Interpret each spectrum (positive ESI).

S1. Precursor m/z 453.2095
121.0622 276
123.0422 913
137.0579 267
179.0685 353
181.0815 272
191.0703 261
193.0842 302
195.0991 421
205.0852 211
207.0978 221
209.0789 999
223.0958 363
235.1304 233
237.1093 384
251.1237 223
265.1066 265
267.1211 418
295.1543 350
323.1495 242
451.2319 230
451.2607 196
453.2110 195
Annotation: Likely formula C21H34O9 ([M+Na]+, ion C21H34NaO9+). This scan alone may not settle the call. (p = 0.72). Observed at 12.9 min.
Peaks: 121.0622 = C6H10NaO+; 123.0422 = C5H8NaO2+; 137.0579 = C6H10NaO2+; 179.0685 = C8H12NaO3+; 191.0703 = C11H11O3+; 193.0842 = C9H14NaO3+; 195.0991 = C9H16NaO3+; 205.0852 = C10H14NaO3+; 209.0789 = C9H14NaO4+; 223.0958 = C10H16NaO4+; 235.1304 = C12H20NaO3+; 265.1066 = C12H18NaO5+; 267.1211 = C12H20NaO5+; 295.1543 = C16H23O5+; 323.1495 = C17H23O6+; 453.2110 = precursor

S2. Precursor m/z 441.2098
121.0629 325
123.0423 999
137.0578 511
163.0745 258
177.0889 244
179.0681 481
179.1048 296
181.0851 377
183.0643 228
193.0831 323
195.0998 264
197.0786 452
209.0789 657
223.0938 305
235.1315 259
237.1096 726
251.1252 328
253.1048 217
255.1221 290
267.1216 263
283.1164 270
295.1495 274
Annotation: Unknown. Observed at 12.9 min.

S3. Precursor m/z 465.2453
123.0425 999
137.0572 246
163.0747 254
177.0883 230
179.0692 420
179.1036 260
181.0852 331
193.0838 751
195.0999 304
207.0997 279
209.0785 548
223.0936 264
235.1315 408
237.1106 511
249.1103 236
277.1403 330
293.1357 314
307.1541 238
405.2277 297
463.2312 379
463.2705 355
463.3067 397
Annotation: Unknown. Observed at 12.9 min.

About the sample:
Source given for the study: Homo sapiens
MS platform: maXis
This injection: extract: ethanol; material: CIAO_food_mix; method: C18 RP-UHPLC, positive polarity, Bruker maXis Impact
Dataset: CIAO C18-LC-MS/MS Positive Polarity
